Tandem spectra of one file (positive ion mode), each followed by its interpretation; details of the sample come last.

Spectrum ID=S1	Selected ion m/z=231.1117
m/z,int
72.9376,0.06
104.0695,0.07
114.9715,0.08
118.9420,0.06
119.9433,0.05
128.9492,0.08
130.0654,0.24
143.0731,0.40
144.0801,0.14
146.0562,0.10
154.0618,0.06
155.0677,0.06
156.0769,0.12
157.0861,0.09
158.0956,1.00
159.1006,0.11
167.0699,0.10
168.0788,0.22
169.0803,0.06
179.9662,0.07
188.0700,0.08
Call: Ion formula probably C13H15N2O2+. The call may need more than this one scan. (p = 0.55). It comes off at 1.8 min.
Ranked candidates for C13H14N2O2 [M+H]+: Tetrahydroharman-3-carboxylic acid, CC1NC(C(=O)O)Cc2c1[nH]c1ccccc21: 39%; not listed: 61%
Peaks: 130.0654 C9H8N+; 143.0731 C10H9N+•; 144.0801 C10H10N+ (C3H5NO2 lost); 158.0956 C11H12N+ (C2H3NO2 lost); 188.0700 C11H10NO2+ (C2H5N lost)

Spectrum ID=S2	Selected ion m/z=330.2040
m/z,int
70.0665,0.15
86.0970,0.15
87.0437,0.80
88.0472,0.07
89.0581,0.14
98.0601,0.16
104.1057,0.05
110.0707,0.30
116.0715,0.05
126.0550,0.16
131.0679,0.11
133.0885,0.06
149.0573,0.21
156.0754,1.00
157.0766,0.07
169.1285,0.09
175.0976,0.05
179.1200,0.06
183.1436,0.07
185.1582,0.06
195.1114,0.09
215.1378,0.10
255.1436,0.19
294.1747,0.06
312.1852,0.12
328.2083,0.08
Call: Low-mass fragments fit 110.0707 C5H8N3+, 87.0437 C4H7O2+, 86.0970 C5H12N+. Commonly read as 110.0707 (histidine immonium), 86.0970 (leucine or isoleucine immonium), though other structures fit. No formula scored well. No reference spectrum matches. It comes off at 2.9 min.

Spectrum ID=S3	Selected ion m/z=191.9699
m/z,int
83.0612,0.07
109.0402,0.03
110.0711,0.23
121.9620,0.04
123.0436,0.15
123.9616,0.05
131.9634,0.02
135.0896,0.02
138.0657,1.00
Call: No formula scored well. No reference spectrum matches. It comes off at 2.0 min.

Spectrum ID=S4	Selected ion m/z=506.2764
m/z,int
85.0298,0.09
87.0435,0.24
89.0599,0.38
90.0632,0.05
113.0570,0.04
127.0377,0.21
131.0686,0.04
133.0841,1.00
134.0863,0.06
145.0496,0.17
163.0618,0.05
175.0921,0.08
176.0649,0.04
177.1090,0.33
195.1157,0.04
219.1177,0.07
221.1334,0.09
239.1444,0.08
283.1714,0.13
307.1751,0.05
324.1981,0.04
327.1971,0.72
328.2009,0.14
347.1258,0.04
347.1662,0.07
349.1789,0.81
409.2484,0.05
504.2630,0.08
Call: Low-mass fragments fit 89.0599 C4H9O2+, 87.0435 C4H7O2+. Commonly read as 89.0599 (polyethylene glycol unit), though other structures fit. No formula scored well. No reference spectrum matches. It comes off at 2.9 min.

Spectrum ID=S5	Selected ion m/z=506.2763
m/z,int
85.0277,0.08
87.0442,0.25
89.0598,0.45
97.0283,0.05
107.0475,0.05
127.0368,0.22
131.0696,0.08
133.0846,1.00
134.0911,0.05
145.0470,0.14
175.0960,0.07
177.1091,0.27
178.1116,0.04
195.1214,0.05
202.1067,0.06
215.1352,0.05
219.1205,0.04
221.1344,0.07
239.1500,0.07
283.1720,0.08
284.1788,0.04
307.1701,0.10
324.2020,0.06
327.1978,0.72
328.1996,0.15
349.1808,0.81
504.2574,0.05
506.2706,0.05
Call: Low-mass fragments fit 89.0598 C4H9O2+, 87.0442 C4H7O2+, 85.0277 C4H5O2+. Commonly read as 89.0598 (polyethylene glycol unit), though other structures fit. No formula scored well. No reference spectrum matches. It comes off at 2.9 min.

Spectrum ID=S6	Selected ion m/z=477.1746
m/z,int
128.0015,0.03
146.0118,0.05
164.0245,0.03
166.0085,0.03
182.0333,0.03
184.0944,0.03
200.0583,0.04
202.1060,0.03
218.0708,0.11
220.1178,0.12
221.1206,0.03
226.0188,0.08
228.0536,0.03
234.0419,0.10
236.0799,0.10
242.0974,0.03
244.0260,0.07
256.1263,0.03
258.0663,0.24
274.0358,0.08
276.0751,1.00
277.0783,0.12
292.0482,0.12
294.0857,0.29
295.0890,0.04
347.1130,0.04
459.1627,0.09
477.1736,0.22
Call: Ranked ion formulas (unconfirmed): C23H26N4NaO6+ 0.08. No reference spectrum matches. It comes off at 0.6 min.

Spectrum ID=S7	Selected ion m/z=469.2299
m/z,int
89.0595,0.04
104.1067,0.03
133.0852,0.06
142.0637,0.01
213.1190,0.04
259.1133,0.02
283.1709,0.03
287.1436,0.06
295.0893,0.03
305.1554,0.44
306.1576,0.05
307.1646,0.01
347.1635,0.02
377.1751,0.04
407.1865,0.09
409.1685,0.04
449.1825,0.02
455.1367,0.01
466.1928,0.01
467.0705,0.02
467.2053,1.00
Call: Ion formula probably C22H29N8O4+. The call may need more than this one scan. Much of the strong signal is not assigned to this ion. It comes off at 2.9 min.

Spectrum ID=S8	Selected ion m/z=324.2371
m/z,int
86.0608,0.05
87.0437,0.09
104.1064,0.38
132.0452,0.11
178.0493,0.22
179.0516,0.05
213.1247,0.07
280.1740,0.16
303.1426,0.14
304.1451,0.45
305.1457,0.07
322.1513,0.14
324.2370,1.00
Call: Low-mass fragments fit 104.1064 C5H14NO+, 87.0437 C4H7O2+, 86.0608 C4H8NO+. Commonly read as 104.1064 (choline), though other structures fit. No formula scored well. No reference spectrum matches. It comes off at 1.6 min.

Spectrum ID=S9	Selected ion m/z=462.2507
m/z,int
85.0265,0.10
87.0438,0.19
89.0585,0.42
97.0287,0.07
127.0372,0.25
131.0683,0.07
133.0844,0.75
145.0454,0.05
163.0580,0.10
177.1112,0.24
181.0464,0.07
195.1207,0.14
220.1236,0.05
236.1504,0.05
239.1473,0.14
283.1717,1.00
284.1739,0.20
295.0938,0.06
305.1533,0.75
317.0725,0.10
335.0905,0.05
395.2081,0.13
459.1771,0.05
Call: Low-mass fragments fit 97.0287 C5H5O2+, 87.0438 C4H7O2+. No formula scored well. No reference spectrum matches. It comes off at 2.7 min.

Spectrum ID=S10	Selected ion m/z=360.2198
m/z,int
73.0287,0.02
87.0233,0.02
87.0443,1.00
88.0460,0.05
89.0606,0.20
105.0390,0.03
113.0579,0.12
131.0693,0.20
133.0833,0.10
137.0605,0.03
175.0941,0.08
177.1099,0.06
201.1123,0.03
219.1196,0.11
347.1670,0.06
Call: Low-mass fragments fit 89.0606 C4H9O2+, 87.0443 C4H7O2+. Commonly read as 89.0606 (polyethylene glycol unit), though other structures fit. No formula scored well. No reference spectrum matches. It comes off at 2.7 min.

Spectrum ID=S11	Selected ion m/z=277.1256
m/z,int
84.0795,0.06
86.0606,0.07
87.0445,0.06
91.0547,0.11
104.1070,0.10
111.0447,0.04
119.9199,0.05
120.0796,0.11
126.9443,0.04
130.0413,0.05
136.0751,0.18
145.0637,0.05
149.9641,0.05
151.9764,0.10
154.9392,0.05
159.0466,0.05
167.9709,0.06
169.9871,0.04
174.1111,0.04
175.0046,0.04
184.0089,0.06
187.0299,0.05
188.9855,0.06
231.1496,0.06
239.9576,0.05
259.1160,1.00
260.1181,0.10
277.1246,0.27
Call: Precursor loses H2O to 259.1160. Low-mass fragments fit 104.1070 C5H14NO+, 91.0547 C7H7+, 87.0445 C4H7O2+. No formula scored well. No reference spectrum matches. It comes off at 0.8 min.

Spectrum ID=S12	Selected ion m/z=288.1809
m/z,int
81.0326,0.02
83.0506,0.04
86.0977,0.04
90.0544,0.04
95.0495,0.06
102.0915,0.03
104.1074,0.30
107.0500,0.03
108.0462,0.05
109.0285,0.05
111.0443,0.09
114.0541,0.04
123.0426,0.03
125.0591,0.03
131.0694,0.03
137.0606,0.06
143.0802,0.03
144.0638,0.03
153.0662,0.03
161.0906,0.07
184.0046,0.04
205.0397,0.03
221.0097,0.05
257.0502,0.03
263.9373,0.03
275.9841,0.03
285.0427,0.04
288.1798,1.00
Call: Ion formula probably C14H26NO5+. (p = 0.86). It comes off at 0.8 min.
Peaks: 81.0326 C5H5O+; 90.0544 C3H8NO2+; 95.0495 C6H7O+; 102.0915 C5H12NO+; 104.1074 C5H14NO+; 107.0500 C7H7O+; 109.0285 C6H5O2+; 111.0443 C6H7O2+; 114.0541 C5H8NO2+; 125.0591 C7H9O2+; 131.0694 C6H11O3+; 137.0606 C8H9O2+; 288.1798 C14H26NO5+ (precursor)

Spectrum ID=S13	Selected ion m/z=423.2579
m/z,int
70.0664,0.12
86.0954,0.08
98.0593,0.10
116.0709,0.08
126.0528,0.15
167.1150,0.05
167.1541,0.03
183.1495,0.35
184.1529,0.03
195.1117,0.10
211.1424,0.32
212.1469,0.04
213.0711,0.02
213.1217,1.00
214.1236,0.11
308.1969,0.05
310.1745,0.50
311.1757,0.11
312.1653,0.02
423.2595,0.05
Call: Likely formula C21H34N4O5 ([M+H]+, ion C21H35N4O5+). It comes off at 2.4 min.

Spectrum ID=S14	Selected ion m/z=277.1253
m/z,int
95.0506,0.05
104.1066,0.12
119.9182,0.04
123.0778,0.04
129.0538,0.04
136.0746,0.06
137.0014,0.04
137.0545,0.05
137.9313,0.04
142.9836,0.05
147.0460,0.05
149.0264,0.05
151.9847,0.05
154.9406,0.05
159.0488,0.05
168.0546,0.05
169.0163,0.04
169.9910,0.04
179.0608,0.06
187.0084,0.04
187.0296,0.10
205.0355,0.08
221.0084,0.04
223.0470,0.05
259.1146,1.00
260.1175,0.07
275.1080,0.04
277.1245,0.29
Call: Precursor loses H2O to 259.1146. Low-mass fragments fit 104.1066 C5H14NO+. No formula scored well. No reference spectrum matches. It comes off at 0.7 min.

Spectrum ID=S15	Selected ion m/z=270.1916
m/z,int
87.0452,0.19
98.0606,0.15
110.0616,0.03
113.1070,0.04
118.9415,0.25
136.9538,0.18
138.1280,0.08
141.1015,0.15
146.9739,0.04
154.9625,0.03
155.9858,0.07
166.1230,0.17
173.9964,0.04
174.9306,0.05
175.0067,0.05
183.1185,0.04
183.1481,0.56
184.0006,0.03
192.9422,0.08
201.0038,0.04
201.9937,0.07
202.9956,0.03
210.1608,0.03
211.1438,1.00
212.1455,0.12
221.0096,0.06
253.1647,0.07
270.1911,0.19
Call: [M+H]+ of C12H23N5O2; a weak lead is cyclo(L-Leu-Arg), CC(C)CC1NC(=O)C(CCCNC(=N)N)NC1=O or something close to it. Likely class: Carboxylic acids and derivatives. This scan alone may not settle the call. (p = 0.56). It comes off at 0.9 min.
Ranked candidates for C12H23N5O2 [M+H]+: cyclo(L-Leu-Arg), CC(C)CC1NC(=O)C(CCCNC(=N)N)NC1=O: 56%; CCC(C)C1NC(=O)C(CCCNC(=N)N)NC1=O (in silico): 5%; not listed: 39%
Peaks: 98.0606 C5H8NO+; 113.1070 C6H13N2+; 138.1280 C9H16N+; 141.1015 C7H13N2O+; 166.1230 C10H16NO+; 211.1438 C11H19N2O2+ (CH5N3 lost); 253.1647 C12H21N4O2+ (NH3 lost); 270.1911 C12H24N5O2+ (precursor)

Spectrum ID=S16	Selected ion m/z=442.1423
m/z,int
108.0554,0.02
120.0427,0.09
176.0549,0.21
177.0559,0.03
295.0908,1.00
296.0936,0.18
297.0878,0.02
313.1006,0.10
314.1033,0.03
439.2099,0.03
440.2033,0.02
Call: Precursor loses C5H7NO3 to 313.1006. Ranked ion formulas (unconfirmed): C22H24N3O5S+ 0.16. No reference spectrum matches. It comes off at 2.8 min.

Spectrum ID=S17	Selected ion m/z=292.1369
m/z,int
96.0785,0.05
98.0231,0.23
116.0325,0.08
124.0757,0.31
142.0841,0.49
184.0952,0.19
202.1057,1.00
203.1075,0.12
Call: Low-mass fragments fit 98.0231 C4H4NO2+. Ranked ion formulas (unconfirmed): C10H23NNaO7+ 0.37. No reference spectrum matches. It comes off at 2.2 min.

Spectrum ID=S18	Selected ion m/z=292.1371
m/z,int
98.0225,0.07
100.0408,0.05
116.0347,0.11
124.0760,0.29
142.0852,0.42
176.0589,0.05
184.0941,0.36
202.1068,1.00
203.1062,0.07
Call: Low-mass fragments fit 124.0760 C7H10NO+. No formula scored well. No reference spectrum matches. It comes off at 2.5 min.

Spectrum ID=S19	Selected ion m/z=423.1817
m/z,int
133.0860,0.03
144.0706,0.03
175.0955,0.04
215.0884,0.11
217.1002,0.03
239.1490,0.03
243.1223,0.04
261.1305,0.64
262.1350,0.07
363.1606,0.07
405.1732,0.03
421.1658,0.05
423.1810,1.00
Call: Precursor loses C2H4O2 to 363.1606. Ranked ion formulas (unconfirmed): C22H31O6S+ 0.11. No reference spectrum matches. It comes off at 1.5 min.

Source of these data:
Source given for the study: food metagenome
MS platform: maXis
Sample: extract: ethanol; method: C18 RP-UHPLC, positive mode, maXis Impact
Title: GFOP - Food - Plate8 normalLQ
Tags: Global FoodOmics, GFOP, food, beverage, liquid, metabolome
